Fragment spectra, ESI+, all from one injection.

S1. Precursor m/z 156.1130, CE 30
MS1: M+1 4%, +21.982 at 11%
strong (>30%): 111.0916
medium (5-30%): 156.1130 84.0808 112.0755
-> Ion C7H14N3O+, likely [M+H]+ of C7H13N3O; structure open. Class: Carboxylic acids and derivatives. Retention time: 0.1 min.
Peak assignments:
84.0808 = C5H10N+ loss of C2H4N2O
111.0916 = C6H11N2+ loss of CH3NO
112.0755 = C6H10NO+ loss of CH4N2
156.1130 = C7H14N3O+ (precursor)

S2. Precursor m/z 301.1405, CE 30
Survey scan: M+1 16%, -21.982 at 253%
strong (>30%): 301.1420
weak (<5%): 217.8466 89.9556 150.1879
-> Ion formula C16H22NaO4+; adduct and structure open. This ion alone may not settle the call. Retention time: 0.1 min.

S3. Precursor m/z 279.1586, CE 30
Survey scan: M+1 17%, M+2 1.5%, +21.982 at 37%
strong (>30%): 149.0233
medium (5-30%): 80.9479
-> Ion C16H23O4+, likely [M+H]+ of C16H22O4; structure open. Class: Benzene and substituted derivatives. Retention time: 0.1 min.
Peak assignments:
149.0233 = C8H5O3+
Chance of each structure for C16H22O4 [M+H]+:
Dibutyl phthalate, CCCCOC(=O)c1ccccc1C(=O)OCCCC: 44%
Diisobutyl phthalate, CC(C)COC(=O)c1ccccc1C(=O)OCC(C)C: 6%
Octyl hydrogen phthalate, CCCCCCCCOC(=O)c1ccccc1C(=O)O: 5%
not listed: 45%

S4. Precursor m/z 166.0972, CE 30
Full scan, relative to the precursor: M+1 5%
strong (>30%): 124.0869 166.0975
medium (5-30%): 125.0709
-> Ion formula probably C8H12N3O+. Retention time: 0.0 min.
Peak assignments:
124.0869 = C6H10N3+ loss of C2H2O
125.0709 = C6H9N2O+ loss of C2H3N
166.0975 = C8H12N3O+ (precursor)

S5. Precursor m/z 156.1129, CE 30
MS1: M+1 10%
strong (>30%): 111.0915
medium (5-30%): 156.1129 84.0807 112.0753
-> Ion C7H14N3O+, likely [M+H]+ of C7H13N3O; structure open. Class: Carboxylic acids and derivatives. Retention time: 0.0 min.
Peak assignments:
84.0807 = C5H10N+ loss of C2H4N2O
111.0915 = C6H11N2+ loss of CH3NO
112.0753 = C6H10NO+ loss of CH4N2
156.1129 = C7H14N3O+ (precursor)

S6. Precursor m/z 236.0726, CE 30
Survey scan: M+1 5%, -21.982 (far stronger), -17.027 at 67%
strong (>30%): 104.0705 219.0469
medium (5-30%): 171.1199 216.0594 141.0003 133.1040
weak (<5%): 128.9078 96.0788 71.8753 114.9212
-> Losses from the precursor: NH3 to 219.0469. Low-mass fragments fit 104.0705 C4H10NO2+. Formula: undetermined. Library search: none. Retention time: 0.0 min.

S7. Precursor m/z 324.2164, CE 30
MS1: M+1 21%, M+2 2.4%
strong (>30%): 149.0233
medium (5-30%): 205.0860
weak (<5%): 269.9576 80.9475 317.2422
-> Ion C18H30NO4+, likely [M+NH4]+ of C18H26O4; structure open. Class: Benzene and substituted derivatives. Retention time: 0.1 min.
Peak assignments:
149.0233 = C8H5O3+
Chance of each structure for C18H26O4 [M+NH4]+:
1-O-butyl 2-O-hexyl benzene-1,2-dicarboxylate, CCCCCCOC(=O)c1ccccc1C(=O)OCCCC: 12%
not listed: 88%

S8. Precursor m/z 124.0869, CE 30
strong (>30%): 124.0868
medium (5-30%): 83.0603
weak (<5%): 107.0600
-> Ion formula C6H10N3+; adduct and structure open. This scan alone may not settle the call. Retention time: 0.1 min.
Peak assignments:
83.0603 = C4H7N2+ loss of C2H3N
107.0600 = C6H7N2+ loss of NH3
124.0868 = C6H10N3+ (precursor)

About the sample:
Organism: Homo sapiens
Acquired on: Thermo Q Exactive HF hybrid Orbitrap
Mass range: lowmz
Method: reversed phase C18, positive mode
Time: 6 days
Genotype: HADHA mutant
Treatment: fatty acid supplementation
Material: iPSC-derived cardiomyocytes
Dataset: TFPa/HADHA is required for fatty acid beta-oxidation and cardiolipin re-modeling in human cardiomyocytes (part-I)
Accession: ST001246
